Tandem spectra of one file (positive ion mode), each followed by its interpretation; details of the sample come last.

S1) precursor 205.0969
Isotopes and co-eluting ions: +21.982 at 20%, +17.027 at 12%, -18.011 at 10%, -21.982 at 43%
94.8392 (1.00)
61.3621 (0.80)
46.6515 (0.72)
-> Ion formula probably C11H13N2O2+. This ion alone may not settle the call. Some main peaks are unassigned, so the spectrum may be mixed. Retention 166 s. Collision energy 50.

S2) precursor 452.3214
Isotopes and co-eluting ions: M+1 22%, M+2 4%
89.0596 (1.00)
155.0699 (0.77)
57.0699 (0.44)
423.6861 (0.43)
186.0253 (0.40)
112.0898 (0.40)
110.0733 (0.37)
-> Ion formula probably C22H46NO8+. Retention 167 s. Collision energy 50.
Peak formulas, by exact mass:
- m/z 57.0699 C4H9+
- m/z 89.0596 C4H9O2+
- m/z 155.0699 C8H11O3+
- m/z 186.0253 C3H8NO8+

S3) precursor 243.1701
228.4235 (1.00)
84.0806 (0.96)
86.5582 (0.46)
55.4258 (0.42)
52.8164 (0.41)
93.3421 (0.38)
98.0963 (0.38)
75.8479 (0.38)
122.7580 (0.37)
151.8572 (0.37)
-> Ion formula probably C12H23N2O3+. Some main peaks are unassigned, so the spectrum may be mixed. The spectrum may be mixed. Retention 170 s. Collision energy 50.

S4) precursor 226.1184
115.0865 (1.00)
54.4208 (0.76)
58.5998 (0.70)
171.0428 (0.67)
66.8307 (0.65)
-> Composition C10H16N3O3+; not identified further. This ion alone may not settle the call. Some main peaks are unassigned, so the spectrum may be mixed. The spectrum may be mixed. Retention 170 s. Collision energy 50.

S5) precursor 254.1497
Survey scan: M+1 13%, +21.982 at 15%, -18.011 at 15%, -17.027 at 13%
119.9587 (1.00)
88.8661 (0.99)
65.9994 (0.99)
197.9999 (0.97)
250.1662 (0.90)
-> Composition C12H20N3O3+; not identified further. A better scan would help confirm this. Some main peaks are unassigned, so the spectrum may be mixed. Retention 171 s. Collision energy 50.

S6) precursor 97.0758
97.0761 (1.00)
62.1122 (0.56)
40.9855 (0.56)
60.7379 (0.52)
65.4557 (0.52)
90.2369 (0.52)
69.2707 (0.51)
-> Ion formula probably C5H9N2+. This ion alone may not settle the call. Some main peaks are unassigned, so the spectrum may be mixed. The spectrum may be mixed. Retention 175 s. Collision energy 50.

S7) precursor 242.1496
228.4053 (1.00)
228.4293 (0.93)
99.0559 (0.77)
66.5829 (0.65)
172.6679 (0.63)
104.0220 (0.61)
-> Ion formula probably C11H20N3O3+. This ion alone may not settle the call. Some main peaks are unassigned, so the spectrum may be mixed. The spectrum may be mixed. Retention 177 s. Collision energy 50.

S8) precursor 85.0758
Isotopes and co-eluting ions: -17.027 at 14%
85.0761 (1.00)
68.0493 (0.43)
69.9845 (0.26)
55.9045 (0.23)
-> C4H9N2+; most likely C4H8N2 as [M+H]+. No structure assigned. Retention 178 s. Collision energy 50.

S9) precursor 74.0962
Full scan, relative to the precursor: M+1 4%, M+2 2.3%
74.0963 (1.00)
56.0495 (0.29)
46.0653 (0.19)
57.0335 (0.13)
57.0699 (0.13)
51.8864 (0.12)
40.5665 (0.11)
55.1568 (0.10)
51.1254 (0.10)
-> Composition C4H12N+; not identified further. Retention 180 s. Collision energy 50.

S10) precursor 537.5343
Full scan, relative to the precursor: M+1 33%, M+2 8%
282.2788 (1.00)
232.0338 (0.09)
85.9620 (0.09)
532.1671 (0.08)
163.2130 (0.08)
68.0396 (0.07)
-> Ion formula probably C34H69N2O2+. Retention 181 s. Collision energy 50.
Chance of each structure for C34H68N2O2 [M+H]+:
- N-[2-(hexadecanoylamino)ethyl]hexadecanamide, CCCCCCCCCCCCCCCC(=O)NCCNC(=O)CCCCCCCCCCCCCCC 0.30
- none of these 0.70
Peak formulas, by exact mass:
- m/z 282.2788 C18H36NO+

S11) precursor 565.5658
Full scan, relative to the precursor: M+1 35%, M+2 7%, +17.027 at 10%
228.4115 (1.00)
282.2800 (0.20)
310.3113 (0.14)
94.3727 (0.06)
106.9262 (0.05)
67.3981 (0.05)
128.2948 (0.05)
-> Composition C36H73N2O2+; not identified further. Some main peaks are unassigned, so the spectrum may be mixed. Retention 181 s. Collision energy 50.

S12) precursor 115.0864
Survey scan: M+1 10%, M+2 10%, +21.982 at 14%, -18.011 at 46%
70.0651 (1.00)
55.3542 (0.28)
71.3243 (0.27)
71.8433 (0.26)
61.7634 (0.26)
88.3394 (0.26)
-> Composition C5H11N2O+; not identified further. A better scan would help confirm this. Some main peaks are unassigned, so the spectrum may be mixed. Retention 181 s. Collision energy 50.

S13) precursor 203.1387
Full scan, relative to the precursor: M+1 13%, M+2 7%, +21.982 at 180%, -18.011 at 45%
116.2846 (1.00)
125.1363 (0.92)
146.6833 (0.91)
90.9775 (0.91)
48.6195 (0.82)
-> Ion formula probably C9H19N2O3+. A better scan would help confirm this. Some main peaks are unassigned, so the spectrum may be mixed. Retention 181 s. Collision energy 50.

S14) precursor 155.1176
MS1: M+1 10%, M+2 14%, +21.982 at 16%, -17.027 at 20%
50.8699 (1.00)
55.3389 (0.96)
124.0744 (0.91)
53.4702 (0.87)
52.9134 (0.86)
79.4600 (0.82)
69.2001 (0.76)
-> Composition C8H15N2O+; not identified further. A better scan would help confirm this. Some main peaks are unassigned, so the spectrum may be mixed. Retention 181 s. Collision energy 50.

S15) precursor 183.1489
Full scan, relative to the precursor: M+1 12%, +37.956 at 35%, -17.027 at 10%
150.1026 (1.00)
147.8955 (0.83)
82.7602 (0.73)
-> Composition C10H19N2O+; not identified further. A better scan would help confirm this. Some main peaks are unassigned, so the spectrum may be mixed. Retention 181 s. Collision energy 50.

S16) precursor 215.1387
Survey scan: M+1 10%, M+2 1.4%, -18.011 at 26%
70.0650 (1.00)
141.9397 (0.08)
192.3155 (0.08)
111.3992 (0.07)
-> Likely H-Pro-Val-OH, CC(C)C(NC(=O)C1CCCN1)C(=O)O or a close isomer (C10H18N2O3, [M+H]+). A better scan would help confirm this. Retention 181 s. Collision energy 50.
Chance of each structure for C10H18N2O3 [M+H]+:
- H-Pro-Val-OH, CC(C)C(NC(=O)C1CCCN1)C(=O)O 0.73
- none of these 0.27
Peak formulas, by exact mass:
- m/z 70.0650 C4H8N+

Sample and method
Acquired on: Thermo Orbitrap Exploris 240
Sample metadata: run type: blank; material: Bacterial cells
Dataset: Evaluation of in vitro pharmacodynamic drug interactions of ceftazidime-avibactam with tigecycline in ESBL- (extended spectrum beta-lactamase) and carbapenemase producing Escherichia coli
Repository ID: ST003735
